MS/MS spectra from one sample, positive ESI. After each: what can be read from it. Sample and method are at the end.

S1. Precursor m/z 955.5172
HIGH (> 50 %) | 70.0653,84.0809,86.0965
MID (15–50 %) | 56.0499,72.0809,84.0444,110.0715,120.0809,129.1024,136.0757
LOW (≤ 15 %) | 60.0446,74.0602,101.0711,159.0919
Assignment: Low-mass fragments fit 159.0919 C10H11N2+, 136.0757 C8H10NO+, 129.1024 C6H13N2O+, 120.0809 C8H10N+, 110.0715 C5H8N3+, 101.0711 C4H9N2O+, 86.0965 C5H12N+, 84.0809 C5H10N+, 84.0444 C4H6NO+, 74.0602 C3H8NO+, 72.0809 C4H10N+, 70.0653 C4H8N+, 60.0446 C2H6NO+, 56.0499 C3H6N+. No confident formula. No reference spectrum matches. RT 5.2 min.

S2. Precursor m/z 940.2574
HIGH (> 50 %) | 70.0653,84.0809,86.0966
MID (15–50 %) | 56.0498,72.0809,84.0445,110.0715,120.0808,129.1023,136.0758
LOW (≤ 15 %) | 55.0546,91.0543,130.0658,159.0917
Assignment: Low-mass fragments fit 159.0917 C10H11N2+, 136.0758 C8H10NO+, 130.0658 C9H8N+, 129.1023 C6H13N2O+, 120.0808 C8H10N+, 110.0715 C5H8N3+, 91.0543 C7H7+, 86.0966 C5H12N+, 84.0809 C5H10N+, 84.0445 C4H6NO+, 72.0809 C4H10N+, 70.0653 C4H8N+, 56.0498 C3H6N+, 55.0546 C4H7+. No confident formula. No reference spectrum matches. RT 5.2 min.

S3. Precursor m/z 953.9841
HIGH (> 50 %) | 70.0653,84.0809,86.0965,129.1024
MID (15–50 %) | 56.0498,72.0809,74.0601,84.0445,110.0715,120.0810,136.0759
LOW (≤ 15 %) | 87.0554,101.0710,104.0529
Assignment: Low-mass fragments fit 136.0759 C8H10NO+, 129.1024 C6H13N2O+, 120.0810 C8H10N+, 110.0715 C5H8N3+, 101.0710 C4H9N2O+, 87.0554 C3H7N2O+, 86.0965 C5H12N+, 84.0809 C5H10N+, 84.0445 C4H6NO+, 74.0601 C3H8NO+, 72.0809 C4H10N+, 70.0653 C4H8N+, 56.0498 C3H6N+. No confident formula. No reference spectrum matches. RT 5.2 min.

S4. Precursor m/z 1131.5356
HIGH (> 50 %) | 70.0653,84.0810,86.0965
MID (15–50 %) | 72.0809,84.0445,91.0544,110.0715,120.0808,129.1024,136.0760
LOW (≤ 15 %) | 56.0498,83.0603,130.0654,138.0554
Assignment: Low-mass fragments fit 138.0554 C7H8NO2+, 136.0760 C8H10NO+, 130.0654 C9H8N+, 129.1024 C6H13N2O+, 120.0808 C8H10N+, 110.0715 C5H8N3+, 91.0544 C7H7+, 86.0965 C5H12N+, 84.0810 C5H10N+, 84.0445 C4H6NO+, 83.0603 C4H7N2+, 72.0809 C4H10N+, 70.0653 C4H8N+, 56.0498 C3H6N+. No confident formula. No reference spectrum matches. RT 5.3 min.

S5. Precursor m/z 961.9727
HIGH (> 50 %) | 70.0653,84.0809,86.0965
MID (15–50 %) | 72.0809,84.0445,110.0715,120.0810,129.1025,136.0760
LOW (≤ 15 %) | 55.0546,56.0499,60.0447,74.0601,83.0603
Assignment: Low-mass fragments fit 136.0760 C8H10NO+, 129.1025 C6H13N2O+, 120.0810 C8H10N+, 110.0715 C5H8N3+, 86.0965 C5H12N+, 84.0809 C5H10N+, 84.0445 C4H6NO+, 83.0603 C4H7N2+, 74.0601 C3H8NO+, 72.0809 C4H10N+, 70.0653 C4H8N+, 60.0447 C2H6NO+, 56.0499 C3H6N+, 55.0546 C4H7+. No confident formula. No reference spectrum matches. RT 5.2 min.

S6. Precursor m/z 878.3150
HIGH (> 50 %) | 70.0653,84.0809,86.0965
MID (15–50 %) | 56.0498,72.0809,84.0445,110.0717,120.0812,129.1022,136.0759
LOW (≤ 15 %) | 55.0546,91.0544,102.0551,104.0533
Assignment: Low-mass fragments fit 136.0759 C8H10NO+, 129.1022 C6H13N2O+, 120.0812 C8H10N+, 102.0551 C4H8NO2+, 91.0544 C7H7+, 86.0965 C5H12N+, 84.0809 C5H10N+, 84.0445 C4H6NO+, 72.0809 C4H10N+, 70.0653 C4H8N+, 56.0498 C3H6N+, 55.0546 C4H7+. No confident formula. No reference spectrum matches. RT 5.2 min.

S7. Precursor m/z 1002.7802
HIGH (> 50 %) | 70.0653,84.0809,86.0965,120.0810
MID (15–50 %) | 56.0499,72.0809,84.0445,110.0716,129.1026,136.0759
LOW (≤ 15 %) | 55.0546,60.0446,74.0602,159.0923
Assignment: Low-mass fragments fit 159.0923 C10H11N2+, 136.0759 C8H10NO+, 129.1026 C6H13N2O+, 120.0810 C8H10N+, 110.0716 C5H8N3+, 86.0965 C5H12N+, 84.0809 C5H10N+, 84.0445 C4H6NO+, 74.0602 C3H8NO+, 72.0809 C4H10N+, 70.0653 C4H8N+, 60.0446 C2H6NO+, 56.0499 C3H6N+, 55.0546 C4H7+. No confident formula. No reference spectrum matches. RT 5.3 min.

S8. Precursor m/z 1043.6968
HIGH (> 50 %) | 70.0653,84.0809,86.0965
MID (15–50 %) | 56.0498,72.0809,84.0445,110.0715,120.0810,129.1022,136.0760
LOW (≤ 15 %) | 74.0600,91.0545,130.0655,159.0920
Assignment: Low-mass fragments fit 159.0920 C10H11N2+, 136.0760 C8H10NO+, 130.0655 C9H8N+, 129.1022 C6H13N2O+, 120.0810 C8H10N+, 110.0715 C5H8N3+, 91.0545 C7H7+, 86.0965 C5H12N+, 84.0809 C5H10N+, 84.0445 C4H6NO+, 74.0600 C3H8NO+, 72.0809 C4H10N+, 70.0653 C4H8N+, 56.0498 C3H6N+. No confident formula. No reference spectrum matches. RT 5.2 min.

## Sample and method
Source: Mus musculus
Instrument: Q Exactive
Method: Q Exactive
Material: feces
Strain: C57BL/6J
Title: Hyperglycemic Gut Antibiotic Resilience
Tags: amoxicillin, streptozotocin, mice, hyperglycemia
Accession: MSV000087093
